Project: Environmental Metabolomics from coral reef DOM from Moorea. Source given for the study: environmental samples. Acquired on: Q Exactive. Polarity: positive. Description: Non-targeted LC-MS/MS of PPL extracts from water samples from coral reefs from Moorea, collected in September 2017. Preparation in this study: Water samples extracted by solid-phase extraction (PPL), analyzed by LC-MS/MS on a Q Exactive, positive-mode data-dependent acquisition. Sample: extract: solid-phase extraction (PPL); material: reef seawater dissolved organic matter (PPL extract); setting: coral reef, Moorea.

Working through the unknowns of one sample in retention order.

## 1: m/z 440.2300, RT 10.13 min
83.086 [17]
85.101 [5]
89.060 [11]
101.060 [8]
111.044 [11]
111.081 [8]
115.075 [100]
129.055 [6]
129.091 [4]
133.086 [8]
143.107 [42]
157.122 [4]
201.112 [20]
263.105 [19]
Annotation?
By mass alone: 143.107 C8H15O2+, 133.086 C6H13O3+, 129.055 C6H9O3+, 115.075 C6H11O2+, 111.081 C7H11O+, 111.044 C6H7O2+, 101.060 C5H9O2+, 89.060 C4H9O2+, 83.086 C6H11+. No confident formula. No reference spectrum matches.

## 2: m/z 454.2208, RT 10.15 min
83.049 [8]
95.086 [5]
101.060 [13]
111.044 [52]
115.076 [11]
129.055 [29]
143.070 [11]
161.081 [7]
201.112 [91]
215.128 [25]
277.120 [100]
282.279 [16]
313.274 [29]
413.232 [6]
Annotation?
Tentative composition C24H33NNaO6+. The call may need more than this one scan. Confidence 0.53.
Annotated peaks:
- 83.049 C5H7O+
- 95.086 C7H11+
- 101.060 C5H9O2+
- 111.044 C6H7O2+
- 115.076 C6H11O2+
- 129.055 C6H9O3+
- 143.070 C7H11O3+
- 161.081 C7H13O4+
- 201.112 C10H17O4+
- 215.128 C11H19O4+
- 277.120 C17H18NaO2+

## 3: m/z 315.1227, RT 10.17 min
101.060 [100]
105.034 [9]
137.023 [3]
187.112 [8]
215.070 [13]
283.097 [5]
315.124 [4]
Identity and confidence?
Likely formula C18H18O5 ([M+H]+, ion C18H19O5+). Likely class: Benzene and substituted derivatives. Confidence 0.82.
Annotated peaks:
- 101.060 C5H9O2+
- 105.034 C7H5O+
- 187.112 C13H15O+
- 215.070 C13H11O3+
- 283.097 C17H15O4+
- 315.124 precursor
Chance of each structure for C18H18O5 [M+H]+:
- 0.41 methyl 4-(4-benzoyl-3-hydroxyphenoxy)butanoate, COC(=O)CCCOc1ccc(C(=O)c2ccccc2)c(O)c1
- 0.59 something else

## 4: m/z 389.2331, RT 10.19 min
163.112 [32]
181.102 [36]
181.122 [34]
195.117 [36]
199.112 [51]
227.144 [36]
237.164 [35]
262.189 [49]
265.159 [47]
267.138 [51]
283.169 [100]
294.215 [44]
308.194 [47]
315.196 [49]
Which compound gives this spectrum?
Tentative composition C23H33O5+. A better scan would help confirm this. Confidence 0.88.
Annotated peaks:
- 163.112 C11H15O+
- 181.102 C14H13+
- 181.122 C11H17O2+
- 195.117 C15H15+
- 199.112 C14H15O+
- 227.144 C16H19O+
- 237.164 C18H21+
- 283.169 C19H23O2+
- 315.196 C20H27O3+

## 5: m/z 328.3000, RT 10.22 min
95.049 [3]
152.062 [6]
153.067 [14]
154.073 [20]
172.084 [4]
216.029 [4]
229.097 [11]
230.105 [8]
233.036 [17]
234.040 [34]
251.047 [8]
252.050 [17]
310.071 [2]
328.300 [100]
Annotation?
By mass alone: 95.049 C6H7O+. No confident formula. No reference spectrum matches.

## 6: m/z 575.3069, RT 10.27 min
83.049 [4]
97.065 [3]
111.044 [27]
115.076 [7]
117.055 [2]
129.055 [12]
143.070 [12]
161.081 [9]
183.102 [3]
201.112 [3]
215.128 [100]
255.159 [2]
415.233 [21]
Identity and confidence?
Likely formula C28H46O12 ([M+H]+, ion C28H47O12+). Confidence 0.77.
Annotated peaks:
- 83.049 C5H7O+
- 111.044 C6H7O2+
- 115.076 C6H11O2+
- 129.055 C6H9O3+
- 143.070 C7H11O3+
- 161.081 C7H13O4+
- 215.128 C11H19O4+
- 415.233 C21H35O8+

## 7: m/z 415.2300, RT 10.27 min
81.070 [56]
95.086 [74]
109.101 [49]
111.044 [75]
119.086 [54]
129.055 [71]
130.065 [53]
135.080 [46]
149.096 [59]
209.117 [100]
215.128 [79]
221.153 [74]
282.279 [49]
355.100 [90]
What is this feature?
By mass alone: 149.096 C10H13O+, 135.080 C9H11O+, 130.065 C9H8N+, 129.055 C6H9O3+, 119.086 C9H11+, 111.044 C6H7O2+, 109.101 C8H13+, 95.086 C7H11+, 81.070 C6H9+. No confident formula. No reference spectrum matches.

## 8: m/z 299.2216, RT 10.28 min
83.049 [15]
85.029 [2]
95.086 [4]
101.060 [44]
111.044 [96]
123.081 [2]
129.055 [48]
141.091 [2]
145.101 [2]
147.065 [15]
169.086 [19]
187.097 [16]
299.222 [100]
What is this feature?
Likely formula C17H30O4 ([M+H]+, ion C17H31O4+). Likely class: Fatty Acyls. Confidence 0.77.
Annotated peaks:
- 83.049 C5H7O+
- 95.086 C7H11+
- 101.060 C5H9O2+
- 111.044 C6H7O2+
- 129.055 C6H9O3+
- 147.065 C6H11O4+
- 169.086 C9H13O3+
- 187.097 C9H15O4+
- 299.222 precursor
Chance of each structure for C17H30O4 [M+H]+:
- 0.11 C=CCOC(=O)CCCCC(=O)OCCCCCCCC (in silico)
- 0.89 something else
